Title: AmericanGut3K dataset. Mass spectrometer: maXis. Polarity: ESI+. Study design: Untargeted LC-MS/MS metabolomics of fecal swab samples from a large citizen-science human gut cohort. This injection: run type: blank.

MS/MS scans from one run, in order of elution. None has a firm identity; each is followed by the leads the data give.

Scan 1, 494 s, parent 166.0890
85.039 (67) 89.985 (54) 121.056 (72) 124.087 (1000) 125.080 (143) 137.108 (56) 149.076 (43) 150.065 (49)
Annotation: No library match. No confident formula.

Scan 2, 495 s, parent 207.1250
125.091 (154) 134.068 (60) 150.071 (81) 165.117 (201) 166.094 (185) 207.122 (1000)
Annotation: Best ion formula, uncertain: C10H15N4O+. A better scan would help confirm this.

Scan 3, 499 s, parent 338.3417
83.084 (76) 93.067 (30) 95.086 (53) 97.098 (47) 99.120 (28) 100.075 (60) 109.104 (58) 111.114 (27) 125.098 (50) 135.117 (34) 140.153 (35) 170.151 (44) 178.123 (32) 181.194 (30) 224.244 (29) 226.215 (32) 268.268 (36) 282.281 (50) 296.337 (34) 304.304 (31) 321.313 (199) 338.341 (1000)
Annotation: Tentatively the lipid FA 22:1 amide (C22H43NO, [M+H]+).

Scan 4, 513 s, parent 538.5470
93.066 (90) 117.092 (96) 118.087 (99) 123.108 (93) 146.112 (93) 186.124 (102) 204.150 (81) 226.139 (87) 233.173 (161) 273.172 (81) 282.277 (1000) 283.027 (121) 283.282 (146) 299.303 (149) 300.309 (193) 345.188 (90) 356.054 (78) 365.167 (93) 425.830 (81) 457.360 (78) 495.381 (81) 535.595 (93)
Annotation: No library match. No confident formula. Small ions: 117.092 C6H13O2+.

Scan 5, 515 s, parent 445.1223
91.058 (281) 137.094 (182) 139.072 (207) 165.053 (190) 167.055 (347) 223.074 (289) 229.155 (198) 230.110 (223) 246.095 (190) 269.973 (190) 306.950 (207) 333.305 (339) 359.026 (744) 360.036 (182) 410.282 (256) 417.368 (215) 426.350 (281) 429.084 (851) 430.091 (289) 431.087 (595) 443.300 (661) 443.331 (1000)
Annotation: Best ion formula, uncertain: C20H26KN2O5S+. A better scan would help confirm this.

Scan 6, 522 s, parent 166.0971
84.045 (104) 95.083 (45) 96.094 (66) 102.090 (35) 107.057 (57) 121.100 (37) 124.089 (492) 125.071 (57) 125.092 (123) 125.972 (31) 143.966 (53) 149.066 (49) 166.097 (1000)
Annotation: Best ion formula, uncertain: C8H12N3O+. A better scan would help confirm this.

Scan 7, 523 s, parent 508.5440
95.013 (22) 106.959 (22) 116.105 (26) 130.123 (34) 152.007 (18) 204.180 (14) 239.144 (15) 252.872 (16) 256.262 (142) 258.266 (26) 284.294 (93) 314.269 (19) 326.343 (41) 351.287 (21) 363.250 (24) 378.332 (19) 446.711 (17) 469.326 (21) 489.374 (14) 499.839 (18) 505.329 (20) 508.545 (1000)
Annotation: Ion C34H70NO+, likely [M+H]+ of C34H69NO; structure open. (p = 0.79).
Peaks:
- 508.545 = C34H70NO+ precursor
- 326.343 = C21H44NO+ (C13H26 lost)
- 284.294 = C18H38NO+
- 256.262 = C16H34NO+
- 130.123 = C7H16NO+
Candidates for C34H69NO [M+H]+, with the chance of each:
- N-octadecylhexadecanamide, CCCCCCCCCCCCCCCCCCNC(=O)CCCCCCCCCCCCCCC 0.45
- N-hexadecyloctadecanamide, CCCCCCCCCCCCCCCCCC(=O)NCCCCCCCCCCCCCCCC 0.11
- not listed 0.44

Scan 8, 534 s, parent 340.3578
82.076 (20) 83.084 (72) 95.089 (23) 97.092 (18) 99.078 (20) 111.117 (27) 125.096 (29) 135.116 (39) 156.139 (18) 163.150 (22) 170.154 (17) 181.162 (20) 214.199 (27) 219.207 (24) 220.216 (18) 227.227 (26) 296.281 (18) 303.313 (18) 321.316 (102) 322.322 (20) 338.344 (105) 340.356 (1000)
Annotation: Best ion formula, uncertain: C22H46NO+. A better scan would help confirm this.

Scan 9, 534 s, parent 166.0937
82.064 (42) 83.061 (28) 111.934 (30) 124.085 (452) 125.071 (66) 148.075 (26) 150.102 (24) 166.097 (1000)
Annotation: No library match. No confident formula. Small ions: 83.061 C4H7N2+.

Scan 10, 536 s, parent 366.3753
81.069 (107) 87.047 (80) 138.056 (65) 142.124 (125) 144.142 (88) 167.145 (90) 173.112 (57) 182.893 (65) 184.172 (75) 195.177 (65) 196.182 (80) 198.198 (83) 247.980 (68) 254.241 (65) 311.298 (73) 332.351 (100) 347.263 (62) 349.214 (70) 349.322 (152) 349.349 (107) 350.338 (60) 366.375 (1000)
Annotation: Composition C24H48NO+; not identified further. A better scan would help confirm this.

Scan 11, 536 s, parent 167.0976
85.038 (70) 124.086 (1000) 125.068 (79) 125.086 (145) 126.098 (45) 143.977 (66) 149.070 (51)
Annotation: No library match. No confident formula. Neutral losses: C2H2O to 125.086.

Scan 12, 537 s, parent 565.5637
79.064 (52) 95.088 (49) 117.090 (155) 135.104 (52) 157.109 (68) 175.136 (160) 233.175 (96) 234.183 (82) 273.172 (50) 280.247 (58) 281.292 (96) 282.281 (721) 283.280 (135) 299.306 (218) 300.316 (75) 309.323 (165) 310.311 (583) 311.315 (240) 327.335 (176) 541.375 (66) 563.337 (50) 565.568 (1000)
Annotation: Best ion formula, uncertain: C36H73N2O2+. A better scan would help confirm this.

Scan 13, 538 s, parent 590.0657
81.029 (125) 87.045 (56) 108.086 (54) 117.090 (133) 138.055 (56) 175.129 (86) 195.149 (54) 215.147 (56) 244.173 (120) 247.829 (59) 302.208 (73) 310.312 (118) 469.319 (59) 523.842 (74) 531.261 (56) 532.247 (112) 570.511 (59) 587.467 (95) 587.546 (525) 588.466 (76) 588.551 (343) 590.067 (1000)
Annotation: Likely inorganic or metal-containing ion. A better scan would help confirm this. (p = 0.77)

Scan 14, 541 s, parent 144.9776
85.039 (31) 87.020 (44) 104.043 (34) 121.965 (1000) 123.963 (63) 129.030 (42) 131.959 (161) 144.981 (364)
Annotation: Likely inorganic or metal-containing ion. (p = 0.80)

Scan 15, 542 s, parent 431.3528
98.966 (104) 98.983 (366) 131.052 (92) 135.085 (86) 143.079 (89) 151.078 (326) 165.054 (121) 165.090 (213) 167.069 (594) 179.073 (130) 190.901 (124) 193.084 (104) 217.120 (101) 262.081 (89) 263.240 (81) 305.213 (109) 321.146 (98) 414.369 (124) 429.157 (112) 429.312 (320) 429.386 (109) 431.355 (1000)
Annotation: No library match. No confident formula.
